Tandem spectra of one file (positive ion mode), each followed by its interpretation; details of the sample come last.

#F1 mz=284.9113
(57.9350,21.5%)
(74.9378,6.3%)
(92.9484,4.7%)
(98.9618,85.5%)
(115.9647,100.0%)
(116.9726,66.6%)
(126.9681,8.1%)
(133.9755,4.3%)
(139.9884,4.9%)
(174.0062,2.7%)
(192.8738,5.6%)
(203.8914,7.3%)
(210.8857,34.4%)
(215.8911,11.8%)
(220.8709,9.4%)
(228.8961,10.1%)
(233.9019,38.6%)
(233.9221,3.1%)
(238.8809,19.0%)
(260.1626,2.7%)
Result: Likely inorganic or metal-containing ion. Eluted at 776 s.

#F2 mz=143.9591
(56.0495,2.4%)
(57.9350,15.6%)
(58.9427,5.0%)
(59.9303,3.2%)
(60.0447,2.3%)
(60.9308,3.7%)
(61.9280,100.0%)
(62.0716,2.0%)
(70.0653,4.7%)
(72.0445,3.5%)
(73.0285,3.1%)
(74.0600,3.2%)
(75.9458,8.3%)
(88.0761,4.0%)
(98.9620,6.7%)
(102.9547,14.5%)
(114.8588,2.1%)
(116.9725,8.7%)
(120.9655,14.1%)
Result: Likely inorganic or metal-containing ion. Eluted at 777 s.

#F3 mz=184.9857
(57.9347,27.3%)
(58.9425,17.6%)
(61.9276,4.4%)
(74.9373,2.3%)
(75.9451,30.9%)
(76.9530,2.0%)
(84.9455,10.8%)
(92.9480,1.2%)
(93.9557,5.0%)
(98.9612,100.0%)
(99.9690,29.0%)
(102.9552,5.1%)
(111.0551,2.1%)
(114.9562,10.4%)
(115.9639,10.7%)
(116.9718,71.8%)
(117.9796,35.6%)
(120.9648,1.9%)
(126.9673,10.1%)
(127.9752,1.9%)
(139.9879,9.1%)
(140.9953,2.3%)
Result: Likely inorganic or metal-containing ion. Eluted at 778 s.

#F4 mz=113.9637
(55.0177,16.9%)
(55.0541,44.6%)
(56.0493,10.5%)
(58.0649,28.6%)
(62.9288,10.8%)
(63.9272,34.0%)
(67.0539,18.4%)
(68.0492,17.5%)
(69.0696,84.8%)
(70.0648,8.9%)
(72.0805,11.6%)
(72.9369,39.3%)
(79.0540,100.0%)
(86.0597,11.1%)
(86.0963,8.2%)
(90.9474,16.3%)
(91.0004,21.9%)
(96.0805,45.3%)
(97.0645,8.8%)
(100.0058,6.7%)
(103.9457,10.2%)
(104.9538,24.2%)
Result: No formula scored well. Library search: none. Eluted at 779 s.

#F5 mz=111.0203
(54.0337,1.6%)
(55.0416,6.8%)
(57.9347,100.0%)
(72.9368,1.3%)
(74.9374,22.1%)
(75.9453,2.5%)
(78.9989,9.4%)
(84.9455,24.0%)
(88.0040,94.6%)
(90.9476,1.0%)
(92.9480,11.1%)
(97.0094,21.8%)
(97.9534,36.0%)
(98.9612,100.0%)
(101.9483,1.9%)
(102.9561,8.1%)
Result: Likely inorganic or metal-containing ion. Eluted at 779 s.

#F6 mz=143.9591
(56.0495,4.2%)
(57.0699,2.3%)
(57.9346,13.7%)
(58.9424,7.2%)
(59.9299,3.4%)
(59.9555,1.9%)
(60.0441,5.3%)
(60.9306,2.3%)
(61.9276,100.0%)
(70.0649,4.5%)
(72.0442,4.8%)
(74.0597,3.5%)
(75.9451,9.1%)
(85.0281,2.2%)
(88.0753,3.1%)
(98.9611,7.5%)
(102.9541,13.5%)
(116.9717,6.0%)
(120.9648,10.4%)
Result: Likely inorganic or metal-containing ion. Eluted at 780 s.

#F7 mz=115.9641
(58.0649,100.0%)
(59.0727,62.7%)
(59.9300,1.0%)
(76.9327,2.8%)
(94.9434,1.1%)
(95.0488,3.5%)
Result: Likely nickel adduct ion: NiC2H4NO+. A better scan would help confirm this. Eluted at 780 s.

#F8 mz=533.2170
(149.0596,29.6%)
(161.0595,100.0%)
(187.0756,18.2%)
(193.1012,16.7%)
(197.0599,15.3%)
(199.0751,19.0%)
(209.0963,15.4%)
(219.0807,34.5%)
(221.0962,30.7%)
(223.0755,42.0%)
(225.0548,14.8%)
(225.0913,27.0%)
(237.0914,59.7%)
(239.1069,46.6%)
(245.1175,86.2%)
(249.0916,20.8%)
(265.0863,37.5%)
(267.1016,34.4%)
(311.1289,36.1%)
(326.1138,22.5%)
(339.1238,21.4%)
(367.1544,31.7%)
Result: Best ion formula, uncertain: C31H33O8+. A better scan would help confirm this. Eluted at 781 s.
Peaks:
  149.0596 = C9H9O2+
  161.0595 = C10H9O2+
  187.0756 = C12H11O2+
  193.1012 = C15H13+
  197.0599 = C13H9O2+
  199.0751 = C13H11O2+
  209.0963 = C15H13O+
  219.0807 = C16H11O+
  221.0962 = C16H13O+
  223.0755 = C15H11O2+
  225.0548 = C14H9O3+
  225.0913 = C15H13O2+
  237.0914 = C16H13O2+
  239.1069 = C16H15O2+
  245.1175 = C15H17O3+
  265.0863 = C17H13O3+
  267.1016 = C17H15O3+
  326.1138 = C19H18O5+•

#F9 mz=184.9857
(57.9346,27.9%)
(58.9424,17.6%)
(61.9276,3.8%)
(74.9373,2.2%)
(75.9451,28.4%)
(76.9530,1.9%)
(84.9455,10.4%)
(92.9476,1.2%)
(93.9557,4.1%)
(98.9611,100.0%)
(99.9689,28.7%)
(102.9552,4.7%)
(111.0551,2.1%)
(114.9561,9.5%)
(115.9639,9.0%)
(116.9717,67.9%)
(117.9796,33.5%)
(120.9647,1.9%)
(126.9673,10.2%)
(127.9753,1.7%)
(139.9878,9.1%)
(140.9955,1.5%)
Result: Likely inorganic or metal-containing ion. Eluted at 781 s.

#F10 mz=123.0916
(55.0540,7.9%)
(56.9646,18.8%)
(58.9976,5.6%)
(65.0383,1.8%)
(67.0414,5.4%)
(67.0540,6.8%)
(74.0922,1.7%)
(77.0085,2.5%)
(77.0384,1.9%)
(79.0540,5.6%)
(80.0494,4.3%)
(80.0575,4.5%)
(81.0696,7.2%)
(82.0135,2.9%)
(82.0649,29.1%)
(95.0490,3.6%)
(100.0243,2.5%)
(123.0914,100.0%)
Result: By mass alone: 82.0649 C5H8N+, 81.0696 C6H9+, 80.0494 C5H6N+, 79.0540 C6H7+, 77.0384 C6H5+, 67.0540 C5H7+, 65.0383 C5H5+, 55.0540 C4H7+. No formula scored well. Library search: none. Eluted at 782 s.

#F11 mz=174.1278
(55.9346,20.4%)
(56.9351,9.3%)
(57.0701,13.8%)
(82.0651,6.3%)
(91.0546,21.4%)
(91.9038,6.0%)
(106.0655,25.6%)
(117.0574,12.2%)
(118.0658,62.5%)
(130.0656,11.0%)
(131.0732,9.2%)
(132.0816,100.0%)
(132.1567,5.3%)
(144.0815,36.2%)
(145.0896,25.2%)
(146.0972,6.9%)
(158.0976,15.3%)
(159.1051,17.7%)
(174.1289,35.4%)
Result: Likely formula C12H15N ([M+H]+, ion C12H16N+). A better scan would help confirm this. Eluted at 782 s.
Structure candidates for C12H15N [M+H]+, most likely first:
  2,2,4-Trimethyl-1,2-dihydroquinoline, CC1=CC(C)(C)Nc2ccccc21: 0.41
  2,2,3-trimethyl-1H-quinoline, CC1=Cc2ccccc2NC1(C)C: 0.05
  none of these: 0.54
Peaks:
  57.0701 = C4H9+
  82.0651 = C5H8N+
  91.0546 = C7H7+
  106.0655 = C7H8N+
  117.0574 = C8H7N+•
  118.0658 = C8H8N+
  130.0656 = C9H8N+
  144.0815 = C10H10N+
  174.1289 = C12H16N+ (precursor)

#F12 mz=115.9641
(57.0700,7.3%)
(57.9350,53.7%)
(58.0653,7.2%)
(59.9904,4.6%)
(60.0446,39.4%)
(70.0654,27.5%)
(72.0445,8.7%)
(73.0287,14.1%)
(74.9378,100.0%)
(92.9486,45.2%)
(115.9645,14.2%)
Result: Likely nickel adduct ion: NiC2H4NO+. Eluted at 783 s.

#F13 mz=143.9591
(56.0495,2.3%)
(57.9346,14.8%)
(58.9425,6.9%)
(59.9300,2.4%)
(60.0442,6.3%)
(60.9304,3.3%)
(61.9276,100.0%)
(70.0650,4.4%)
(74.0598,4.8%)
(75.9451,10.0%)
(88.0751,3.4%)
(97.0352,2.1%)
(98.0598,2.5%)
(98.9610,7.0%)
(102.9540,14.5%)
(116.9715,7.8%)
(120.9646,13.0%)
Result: Likely inorganic or metal-containing ion. Eluted at 783 s.

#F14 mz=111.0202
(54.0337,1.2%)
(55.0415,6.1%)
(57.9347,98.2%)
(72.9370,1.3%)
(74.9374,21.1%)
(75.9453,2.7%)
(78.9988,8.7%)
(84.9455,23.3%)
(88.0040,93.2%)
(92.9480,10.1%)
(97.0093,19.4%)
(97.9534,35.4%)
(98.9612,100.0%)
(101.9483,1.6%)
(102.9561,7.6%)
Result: Likely inorganic or metal-containing ion. Eluted at 783 s.

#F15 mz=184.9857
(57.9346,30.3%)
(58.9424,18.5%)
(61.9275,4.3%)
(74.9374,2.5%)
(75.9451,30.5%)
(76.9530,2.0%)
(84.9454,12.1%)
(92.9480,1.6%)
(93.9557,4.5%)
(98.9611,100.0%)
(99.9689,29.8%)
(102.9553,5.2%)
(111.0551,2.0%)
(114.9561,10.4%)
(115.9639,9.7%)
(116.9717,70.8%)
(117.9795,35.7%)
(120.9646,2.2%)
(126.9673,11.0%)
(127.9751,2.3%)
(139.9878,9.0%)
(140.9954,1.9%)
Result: Likely inorganic or metal-containing ion. Eluted at 784 s.

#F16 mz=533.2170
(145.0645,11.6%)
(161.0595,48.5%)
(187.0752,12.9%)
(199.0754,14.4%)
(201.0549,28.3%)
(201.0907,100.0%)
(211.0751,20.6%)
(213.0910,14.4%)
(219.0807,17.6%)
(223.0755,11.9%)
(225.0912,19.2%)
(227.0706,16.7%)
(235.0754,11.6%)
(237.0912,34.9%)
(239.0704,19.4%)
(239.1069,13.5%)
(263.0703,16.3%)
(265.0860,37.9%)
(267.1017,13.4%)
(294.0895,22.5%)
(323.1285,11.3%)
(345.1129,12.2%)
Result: Best ion formula, uncertain: C31H33O8+. A better scan would help confirm this. Eluted at 784 s.
Peaks:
  145.0645 = C10H9O+
  161.0595 = C10H9O2+
  187.0752 = C12H11O2+
  199.0754 = C13H11O2+
  201.0549 = C12H9O3+
  201.0907 = C13H13O2+
  211.0751 = C14H11O2+
  213.0910 = C14H13O2+
  219.0807 = C16H11O+
  223.0755 = C15H11O2+
  225.0912 = C15H13O2+
  227.0706 = C14H11O3+
  235.0754 = C16H11O2+
  237.0912 = C16H13O2+
  239.0704 = C15H11O3+
  239.1069 = C16H15O2+
  263.0703 = C17H11O3+
  265.0860 = C17H13O3+
  267.1017 = C17H15O3+

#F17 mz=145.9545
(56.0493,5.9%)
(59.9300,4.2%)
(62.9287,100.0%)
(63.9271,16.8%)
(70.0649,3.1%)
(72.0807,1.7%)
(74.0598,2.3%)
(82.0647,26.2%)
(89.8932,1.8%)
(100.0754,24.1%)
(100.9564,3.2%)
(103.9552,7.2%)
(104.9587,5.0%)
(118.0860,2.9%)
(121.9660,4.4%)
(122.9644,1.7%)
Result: No formula scored well. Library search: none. Eluted at 784 s.

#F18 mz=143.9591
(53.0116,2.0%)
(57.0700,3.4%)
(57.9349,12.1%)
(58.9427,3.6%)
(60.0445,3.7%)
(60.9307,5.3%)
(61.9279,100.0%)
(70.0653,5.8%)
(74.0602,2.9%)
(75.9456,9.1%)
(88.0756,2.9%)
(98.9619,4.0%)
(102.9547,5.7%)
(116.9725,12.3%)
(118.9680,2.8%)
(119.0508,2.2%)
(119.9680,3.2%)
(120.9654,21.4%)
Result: Likely inorganic or metal-containing ion. Eluted at 786 s.

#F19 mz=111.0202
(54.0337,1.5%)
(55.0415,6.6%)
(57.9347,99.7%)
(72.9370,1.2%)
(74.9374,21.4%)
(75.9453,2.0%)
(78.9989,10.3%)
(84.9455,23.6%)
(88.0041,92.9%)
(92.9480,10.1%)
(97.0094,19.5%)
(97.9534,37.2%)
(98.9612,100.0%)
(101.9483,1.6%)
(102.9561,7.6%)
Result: Likely inorganic or metal-containing ion. Eluted at 786 s.

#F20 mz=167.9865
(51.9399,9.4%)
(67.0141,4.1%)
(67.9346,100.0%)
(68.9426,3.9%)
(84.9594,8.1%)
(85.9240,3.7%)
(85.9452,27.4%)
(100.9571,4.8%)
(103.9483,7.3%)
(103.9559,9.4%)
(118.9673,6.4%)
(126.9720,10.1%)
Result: Likely inorganic or metal-containing ion. Eluted at 787 s.

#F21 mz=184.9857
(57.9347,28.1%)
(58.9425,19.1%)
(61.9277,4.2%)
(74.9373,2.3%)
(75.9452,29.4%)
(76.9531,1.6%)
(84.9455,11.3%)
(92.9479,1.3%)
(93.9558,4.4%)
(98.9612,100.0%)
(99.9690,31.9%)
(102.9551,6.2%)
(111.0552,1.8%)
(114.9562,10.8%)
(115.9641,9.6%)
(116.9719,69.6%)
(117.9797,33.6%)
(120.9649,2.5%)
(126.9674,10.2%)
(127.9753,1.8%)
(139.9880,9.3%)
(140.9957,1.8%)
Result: Likely inorganic or metal-containing ion. Eluted at 787 s.

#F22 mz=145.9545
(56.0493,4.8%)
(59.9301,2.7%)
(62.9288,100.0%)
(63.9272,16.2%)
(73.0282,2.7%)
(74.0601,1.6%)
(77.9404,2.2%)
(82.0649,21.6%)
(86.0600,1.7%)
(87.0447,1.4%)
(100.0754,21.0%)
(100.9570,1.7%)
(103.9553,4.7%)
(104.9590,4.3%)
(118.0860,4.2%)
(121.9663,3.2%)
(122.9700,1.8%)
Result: No formula scored well. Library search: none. Eluted at 787 s.

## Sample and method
Organism: Piper
Acquired on: Orbitrap ID-X
Study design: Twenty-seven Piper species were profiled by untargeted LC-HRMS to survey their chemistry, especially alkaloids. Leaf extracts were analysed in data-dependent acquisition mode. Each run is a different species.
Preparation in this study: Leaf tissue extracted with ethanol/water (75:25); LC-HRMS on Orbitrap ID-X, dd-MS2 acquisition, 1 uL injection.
Material: leaf
Method: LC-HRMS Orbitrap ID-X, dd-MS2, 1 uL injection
Extract: ethanol/water 75:25
Title: Piper Plants LC-HRMS Screening
